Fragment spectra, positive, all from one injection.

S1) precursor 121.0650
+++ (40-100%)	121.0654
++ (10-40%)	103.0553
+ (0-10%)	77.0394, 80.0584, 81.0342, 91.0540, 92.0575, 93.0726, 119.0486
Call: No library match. Formula: undetermined. Neutral losses: H2O to 103.0553, CH2O to 91.0540. By mass alone: 91.0540 C7H7+, 81.0342 C5H5O+, 77.0394 C6H5+. RT = 0.5 min

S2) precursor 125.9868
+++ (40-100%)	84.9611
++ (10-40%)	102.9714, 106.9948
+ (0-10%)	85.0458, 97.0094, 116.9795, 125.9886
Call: Likely inorganic or metal-containing ion. RT = 1.5 min

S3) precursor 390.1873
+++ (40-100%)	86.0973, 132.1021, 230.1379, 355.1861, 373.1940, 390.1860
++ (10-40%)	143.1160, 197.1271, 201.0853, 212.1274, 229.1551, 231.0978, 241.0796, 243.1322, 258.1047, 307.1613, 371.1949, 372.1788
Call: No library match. Formula: undetermined. Neutral losses: H2O to 372.1788. By mass alone: 132.1021 C6H14NO2+, 86.0973 C5H12N+. RT = 2.1 min

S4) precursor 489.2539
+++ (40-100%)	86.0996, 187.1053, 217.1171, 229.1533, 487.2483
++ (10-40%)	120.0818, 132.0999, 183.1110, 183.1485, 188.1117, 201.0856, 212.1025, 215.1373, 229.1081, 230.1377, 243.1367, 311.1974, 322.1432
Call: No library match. Formula: undetermined. RT = 2.3 min

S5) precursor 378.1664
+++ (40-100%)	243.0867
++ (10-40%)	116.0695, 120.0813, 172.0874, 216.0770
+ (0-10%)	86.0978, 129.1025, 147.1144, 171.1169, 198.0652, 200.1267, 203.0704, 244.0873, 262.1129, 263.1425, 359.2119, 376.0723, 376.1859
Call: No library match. Formula: undetermined. By mass alone: 171.1169 C13H15+, 129.1025 C6H13N2O+, 120.0813 C8H10N+. RT = 2.5 min

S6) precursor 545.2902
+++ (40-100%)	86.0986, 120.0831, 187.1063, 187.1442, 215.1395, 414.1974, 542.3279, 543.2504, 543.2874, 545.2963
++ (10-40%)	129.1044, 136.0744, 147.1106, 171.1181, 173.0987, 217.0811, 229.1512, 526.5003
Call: Best ion formula, uncertain: C26H42N4NaO7+. Another ion of the same compound would help confirm this. RT = 2.8 min

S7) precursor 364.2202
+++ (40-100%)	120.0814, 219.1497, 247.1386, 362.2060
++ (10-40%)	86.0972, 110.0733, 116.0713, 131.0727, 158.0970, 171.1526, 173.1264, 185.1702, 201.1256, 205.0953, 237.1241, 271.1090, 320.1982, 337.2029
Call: Best ion formula, uncertain: C19H30N3O4+. This scan alone may not settle the call. RT = 3.0 min

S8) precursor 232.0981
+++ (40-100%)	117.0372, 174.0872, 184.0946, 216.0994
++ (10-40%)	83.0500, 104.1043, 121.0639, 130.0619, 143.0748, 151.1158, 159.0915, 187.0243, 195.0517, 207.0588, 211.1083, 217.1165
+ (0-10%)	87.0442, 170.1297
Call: Best ion formula, uncertain: C10H18NO3S+. This scan alone may not settle the call. Much of the strong signal is not assigned to this ion. RT = 3.0 min

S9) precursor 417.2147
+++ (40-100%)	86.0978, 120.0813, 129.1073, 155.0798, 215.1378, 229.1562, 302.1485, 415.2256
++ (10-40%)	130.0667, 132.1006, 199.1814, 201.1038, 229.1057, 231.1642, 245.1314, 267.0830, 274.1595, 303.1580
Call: Best ion formula, uncertain: C21H29N4O5+. This scan alone may not settle the call. RT = 3.0 min

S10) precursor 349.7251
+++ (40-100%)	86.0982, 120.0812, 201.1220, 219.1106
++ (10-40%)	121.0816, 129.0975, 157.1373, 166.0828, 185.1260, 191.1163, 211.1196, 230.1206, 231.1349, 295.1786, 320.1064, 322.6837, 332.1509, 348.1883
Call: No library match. Formula: undetermined. By mass alone: 120.0812 C8H10N+. RT = 3.0 min

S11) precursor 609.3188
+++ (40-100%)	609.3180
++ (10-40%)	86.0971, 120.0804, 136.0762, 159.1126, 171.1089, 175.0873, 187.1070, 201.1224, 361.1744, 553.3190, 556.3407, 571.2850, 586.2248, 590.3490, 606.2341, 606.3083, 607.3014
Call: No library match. Candidate ion formulas, none certain: C31H49N2O8S+, score 0.15. By mass alone: 136.0762 C8H10NO+, 120.0804 C8H10N+, 86.0971 C5H12N+. RT = 4.1 min

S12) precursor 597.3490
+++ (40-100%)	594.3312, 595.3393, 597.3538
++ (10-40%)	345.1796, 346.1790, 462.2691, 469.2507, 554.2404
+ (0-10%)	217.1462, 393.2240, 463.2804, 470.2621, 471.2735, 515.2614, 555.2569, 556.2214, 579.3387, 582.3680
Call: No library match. Formula: undetermined. RT = 4.2 min

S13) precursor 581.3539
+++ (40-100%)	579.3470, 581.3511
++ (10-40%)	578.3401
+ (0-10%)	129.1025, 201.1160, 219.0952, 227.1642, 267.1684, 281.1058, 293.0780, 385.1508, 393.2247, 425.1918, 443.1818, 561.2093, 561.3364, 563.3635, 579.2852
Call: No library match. Formula: undetermined. By mass alone: 129.1025 C6H13N2O+. RT = 4.7 min

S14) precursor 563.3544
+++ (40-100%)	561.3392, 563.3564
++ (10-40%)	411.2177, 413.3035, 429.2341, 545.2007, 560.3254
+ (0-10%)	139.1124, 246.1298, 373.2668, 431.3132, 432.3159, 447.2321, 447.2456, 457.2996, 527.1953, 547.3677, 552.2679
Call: Best ion formula, uncertain: C30H52NaO8+. RT = 5.1 min

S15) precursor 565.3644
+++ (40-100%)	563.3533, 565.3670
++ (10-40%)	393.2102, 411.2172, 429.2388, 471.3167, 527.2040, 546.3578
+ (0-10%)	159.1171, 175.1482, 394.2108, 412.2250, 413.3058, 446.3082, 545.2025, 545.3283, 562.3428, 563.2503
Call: Best ion formula, uncertain: C31H53N2O5S+. RT = 5.1 min

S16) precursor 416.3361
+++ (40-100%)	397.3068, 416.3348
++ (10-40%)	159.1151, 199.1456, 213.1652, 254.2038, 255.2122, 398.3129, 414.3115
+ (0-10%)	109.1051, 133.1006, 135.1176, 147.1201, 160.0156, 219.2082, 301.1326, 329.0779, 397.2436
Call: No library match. Formula: undetermined. By mass alone: 135.1176 C10H15+, 133.1006 C10H13+. RT = 5.9 min

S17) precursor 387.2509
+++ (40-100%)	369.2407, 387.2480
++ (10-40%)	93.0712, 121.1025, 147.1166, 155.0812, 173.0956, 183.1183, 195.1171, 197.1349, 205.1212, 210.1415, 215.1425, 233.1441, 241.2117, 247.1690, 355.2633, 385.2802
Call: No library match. Formula: undetermined. Neutral losses: H2O to 369.2407. By mass alone: 147.1166 C11H15+. RT = 6.0 min

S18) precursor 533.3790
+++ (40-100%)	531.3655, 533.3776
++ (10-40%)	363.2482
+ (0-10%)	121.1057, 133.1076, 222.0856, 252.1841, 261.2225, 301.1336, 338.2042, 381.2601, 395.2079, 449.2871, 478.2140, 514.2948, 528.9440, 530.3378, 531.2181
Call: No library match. Candidate ion formulas, none certain: C27H53N2O8+, score 0.09. RT = 6.2 min

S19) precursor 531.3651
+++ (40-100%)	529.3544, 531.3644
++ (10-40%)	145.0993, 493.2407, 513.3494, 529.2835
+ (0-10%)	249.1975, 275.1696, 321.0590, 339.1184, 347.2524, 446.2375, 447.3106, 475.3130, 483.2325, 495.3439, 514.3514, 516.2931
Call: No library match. Formula: undetermined. Neutral losses: 2 H2O to 495.3439. RT = 6.3 min

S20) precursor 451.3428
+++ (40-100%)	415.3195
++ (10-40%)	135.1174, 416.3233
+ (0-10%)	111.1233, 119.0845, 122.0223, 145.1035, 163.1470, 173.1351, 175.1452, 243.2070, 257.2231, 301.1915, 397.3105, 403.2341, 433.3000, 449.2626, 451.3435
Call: Best ion formula, uncertain: C27H47O5+. This scan alone may not settle the call. RT = 6.8 min.
Peaks:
451.3435 precursor
415.3195 C27H43O3+ (2 H2O lost)
397.3105 C27H41O2+ (3 H2O lost)
135.1174 C10H15+

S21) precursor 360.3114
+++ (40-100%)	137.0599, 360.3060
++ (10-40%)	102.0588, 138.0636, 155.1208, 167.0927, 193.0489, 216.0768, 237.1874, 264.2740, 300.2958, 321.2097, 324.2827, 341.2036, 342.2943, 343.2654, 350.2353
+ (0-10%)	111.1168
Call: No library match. Formula: undetermined. By mass alone: 111.1168 C8H15+. RT = 7.2 min

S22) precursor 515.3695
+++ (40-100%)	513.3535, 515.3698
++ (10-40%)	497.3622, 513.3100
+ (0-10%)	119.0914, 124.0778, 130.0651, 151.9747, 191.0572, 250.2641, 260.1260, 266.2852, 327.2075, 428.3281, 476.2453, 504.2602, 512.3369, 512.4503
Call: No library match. Formula: undetermined. Neutral losses: H2O to 497.3622. By mass alone: 130.0651 C9H8N+. RT = 7.9 min

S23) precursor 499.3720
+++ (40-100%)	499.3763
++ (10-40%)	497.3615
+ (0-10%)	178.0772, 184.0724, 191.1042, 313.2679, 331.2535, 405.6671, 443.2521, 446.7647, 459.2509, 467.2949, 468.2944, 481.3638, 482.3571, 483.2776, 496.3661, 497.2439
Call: Best ion formula, uncertain: C30H52NaO4+. This scan alone may not settle the call. RT = 7.9 min

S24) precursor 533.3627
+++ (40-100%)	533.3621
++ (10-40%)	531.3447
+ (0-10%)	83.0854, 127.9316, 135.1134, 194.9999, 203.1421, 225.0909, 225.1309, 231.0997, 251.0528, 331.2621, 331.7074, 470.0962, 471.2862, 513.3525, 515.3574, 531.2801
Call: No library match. Formula: undetermined. By mass alone: 83.0854 C6H11+. RT = 8.1 min

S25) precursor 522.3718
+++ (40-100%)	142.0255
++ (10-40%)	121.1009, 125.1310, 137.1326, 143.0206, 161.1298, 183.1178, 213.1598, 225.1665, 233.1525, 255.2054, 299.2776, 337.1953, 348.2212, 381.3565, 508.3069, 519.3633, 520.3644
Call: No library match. Candidate ion formulas, none certain: C29H52N3O3S+, score 0.08. By mass alone: 137.1326 C10H17+, 121.1009 C9H13+. RT = 9.3 min

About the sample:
Sample origin: Mus musculus
Mass spectrometer: maXis
Preparation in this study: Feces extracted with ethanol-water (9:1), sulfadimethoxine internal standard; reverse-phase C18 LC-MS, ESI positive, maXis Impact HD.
Strain: C57Bl/6
Antibiotics: none
Material: feces
Genotype: Iga knockout
Time: 6 months
Treatment: high-fat diet
Method: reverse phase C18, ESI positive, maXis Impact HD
Health: T1d, NASH driven HCC, no IgA
Extract: ethanol-water (9:1)
Data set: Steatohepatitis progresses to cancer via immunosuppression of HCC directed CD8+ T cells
